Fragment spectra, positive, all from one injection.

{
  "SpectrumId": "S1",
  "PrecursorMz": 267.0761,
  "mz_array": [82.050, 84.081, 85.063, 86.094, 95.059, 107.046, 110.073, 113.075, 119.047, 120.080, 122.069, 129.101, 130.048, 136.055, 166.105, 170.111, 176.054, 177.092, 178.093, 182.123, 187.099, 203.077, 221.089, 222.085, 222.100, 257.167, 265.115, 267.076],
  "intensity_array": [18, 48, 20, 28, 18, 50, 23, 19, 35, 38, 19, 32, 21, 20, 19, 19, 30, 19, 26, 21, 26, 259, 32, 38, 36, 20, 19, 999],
  "assignment": ["", "C5H10N+ (C5H6NNaO3S lost)", "C5H9O+ (C5H7N2NaO2S lost)", "", "C5H7N2+ (C5H9NaO3S lost)", "", "", "", "C6H8NaO+ (C4H8N2O2S lost)", "", "", "", "C3H9NNaO3+ (C7H7NS lost)", "", "", "", "C7H9N2NaO2+•", "", "", "", "", "C9H12N2NaO2+ (CH4OS lost)", "C9H14N2NaO3+ (CH2S lost)", "", "", "", "", "C10H16N2NaO3S+ (precursor)"]
}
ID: Tentative composition C10H16N2NaO3S+. Another ion of the same compound would help confirm this. Retention 0.5 min.

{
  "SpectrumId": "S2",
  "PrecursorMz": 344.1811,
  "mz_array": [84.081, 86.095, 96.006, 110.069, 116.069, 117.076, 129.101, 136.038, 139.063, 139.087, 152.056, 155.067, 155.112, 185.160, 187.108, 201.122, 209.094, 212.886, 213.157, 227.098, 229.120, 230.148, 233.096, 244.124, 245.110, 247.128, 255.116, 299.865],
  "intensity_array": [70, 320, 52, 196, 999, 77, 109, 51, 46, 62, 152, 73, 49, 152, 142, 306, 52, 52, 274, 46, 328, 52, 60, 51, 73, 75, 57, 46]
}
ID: The ion is C15H26N3O6+. This scan alone may not settle the call. Retention 0.6 min.

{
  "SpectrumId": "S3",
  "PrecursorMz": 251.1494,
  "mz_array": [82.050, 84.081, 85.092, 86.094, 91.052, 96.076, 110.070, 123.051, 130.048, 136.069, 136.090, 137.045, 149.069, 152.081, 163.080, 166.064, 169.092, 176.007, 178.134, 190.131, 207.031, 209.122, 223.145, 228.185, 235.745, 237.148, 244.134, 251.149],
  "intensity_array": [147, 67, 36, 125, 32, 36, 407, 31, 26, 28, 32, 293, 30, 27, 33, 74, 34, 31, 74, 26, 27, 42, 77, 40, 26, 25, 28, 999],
  "assignment": ["", "C5H10N+ (C7H9N3O2 lost)", "", "", "", "", "C5H8N3+ (C7H11NO2 lost)", "", "", "", "", "C5H5N4O+ (C7H14O lost)", "", "C7H10N3O+ (C5H9NO lost)", "", "", "", "", "C10H16N3+ (C2H3NO2 lost)", "", "", "", "", "", "", "", "", "C12H19N4O2+ (precursor)"]
}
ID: C12H19N4O2+; most likely C12H18N4O2 as [M+H]+. No structure assigned. Class: Carboxylic acids and derivatives. Retention 0.6 min.

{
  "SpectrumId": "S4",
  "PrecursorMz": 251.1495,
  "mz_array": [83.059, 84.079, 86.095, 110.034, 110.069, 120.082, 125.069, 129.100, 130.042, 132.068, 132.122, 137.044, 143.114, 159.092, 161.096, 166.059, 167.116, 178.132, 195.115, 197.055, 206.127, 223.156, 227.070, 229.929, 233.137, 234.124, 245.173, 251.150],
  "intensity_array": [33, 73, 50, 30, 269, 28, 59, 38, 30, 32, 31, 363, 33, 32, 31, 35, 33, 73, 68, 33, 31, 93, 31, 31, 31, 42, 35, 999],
  "assignment": ["", "C5H10N+ (C7H9N3O2 lost)", "C5H12N+ (C7H7N3O2 lost)", "C4H4N3O+ (C8H15NO lost)", "", "", "", "", "", "", "", "C5H5N4O+ (C7H14O lost)", "", "C10H11N2+ (C2H8N2O2 lost)", "", "C7H8N3O2+ (C5H11N lost)", "", "C10H16N3+ (C2H3NO2 lost)", "", "", "C11H16N3O+ (CH3NO lost)", "C11H19N4O+ (CO lost)", "", "", "C12H17N4O+ (H2O lost)", "C12H16N3O2+ (NH3 lost)", "", "C12H19N4O2+ (precursor)"]
}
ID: C12H19N4O2+; most likely C12H18N4O2 as [M+H]+. No structure assigned. Retention 0.6 min.

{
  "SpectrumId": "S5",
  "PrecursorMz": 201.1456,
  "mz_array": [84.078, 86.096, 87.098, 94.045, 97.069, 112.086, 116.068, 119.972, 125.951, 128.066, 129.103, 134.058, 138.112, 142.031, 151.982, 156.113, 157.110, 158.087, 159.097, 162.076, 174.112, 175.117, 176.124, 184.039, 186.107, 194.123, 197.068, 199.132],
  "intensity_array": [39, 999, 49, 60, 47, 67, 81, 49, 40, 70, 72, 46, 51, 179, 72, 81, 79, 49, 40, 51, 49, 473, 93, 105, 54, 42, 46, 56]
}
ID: Formula: undetermined. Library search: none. Retention 0.6 min.

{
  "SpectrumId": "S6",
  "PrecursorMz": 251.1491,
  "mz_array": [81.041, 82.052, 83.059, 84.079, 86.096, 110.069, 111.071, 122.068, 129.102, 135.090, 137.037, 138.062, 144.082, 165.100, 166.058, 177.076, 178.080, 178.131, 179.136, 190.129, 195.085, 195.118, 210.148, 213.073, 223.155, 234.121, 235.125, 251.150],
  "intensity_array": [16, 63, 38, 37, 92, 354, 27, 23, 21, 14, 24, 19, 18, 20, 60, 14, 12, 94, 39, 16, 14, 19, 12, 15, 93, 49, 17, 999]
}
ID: The ion is C12H19N4O2+. This scan alone may not settle the call. Retention 0.6 min.

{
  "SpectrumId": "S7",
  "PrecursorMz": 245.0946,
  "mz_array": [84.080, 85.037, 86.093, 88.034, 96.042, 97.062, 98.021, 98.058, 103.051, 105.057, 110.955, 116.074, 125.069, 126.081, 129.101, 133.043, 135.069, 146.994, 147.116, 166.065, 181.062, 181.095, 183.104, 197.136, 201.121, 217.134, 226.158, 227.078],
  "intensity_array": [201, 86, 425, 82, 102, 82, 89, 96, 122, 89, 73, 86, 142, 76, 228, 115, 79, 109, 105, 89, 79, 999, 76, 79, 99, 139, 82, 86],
  "assignment": ["C5H10N+ (C5H7NO3S lost)", "", "", "", "", "", "", "", "C3H7N2O2+ (C7H10OS lost)", "", "", "", "", "", "", "C4H9N2OS+ (C6H8O2 lost)", "", "", "", "", "C5H13N2O3S+ (C5H4 lost)", "C9H13N2O2+ (CH4OS lost)", "", "", "C9H17N2O3+ (CS lost)", "", "", ""]
}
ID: C10H17N2O3S+; most likely C10H16N2O3S as [M+H]+. No structure assigned. This scan alone may not settle the call. Retention 0.6 min.
Chance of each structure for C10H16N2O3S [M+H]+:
- 0.14 Cyclo(L-Pro-OMet), C[S+]([O-])CCC1NC(=O)C2CCCN2C1=O
- 0.86 other

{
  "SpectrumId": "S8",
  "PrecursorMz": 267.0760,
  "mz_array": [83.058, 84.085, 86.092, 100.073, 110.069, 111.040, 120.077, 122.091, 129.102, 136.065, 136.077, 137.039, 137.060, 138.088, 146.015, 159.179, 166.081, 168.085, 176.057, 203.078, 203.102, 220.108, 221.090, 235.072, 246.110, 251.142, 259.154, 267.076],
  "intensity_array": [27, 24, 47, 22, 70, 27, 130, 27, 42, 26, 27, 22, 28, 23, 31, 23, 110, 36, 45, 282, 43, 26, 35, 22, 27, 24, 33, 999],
  "assignment": ["C2H8N2Na+ (C8H8O3S lost)", "", "", "", "", "C4H8NaO2+ (C6H8N2OS lost)", "", "", "C6H13N2O+ (C4H3NaO2S lost)", "", "", "C6H10NaS+ (C4H6N2O3 lost)", "C8H9O2+ (C2H7N2NaOS lost)", "C6H13NNaO+ (C4H3NO2S lost)", "", "", "", "", "", "C9H12N2NaO2+ (CH4OS lost)", "", "", "C9H14N2NaO3+ (CH2S lost)", "", "", "", "", "C10H16N2NaO3S+ (precursor)"]
}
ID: Tentative composition C10H16N2NaO3S+. Another ion of the same compound would help confirm this. Retention 0.5 min.

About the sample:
Source given for the study: Homo sapiens
MS platform: maXis
Sample: method: C18 reverse phase, positive ESI, maXis Impact HD; extract: SPE, 100% methanol elution; setting: anaerobic; medium: reinforced clostridial medium; material: culture supernatant
Data set: HMP cultures full set
Accession: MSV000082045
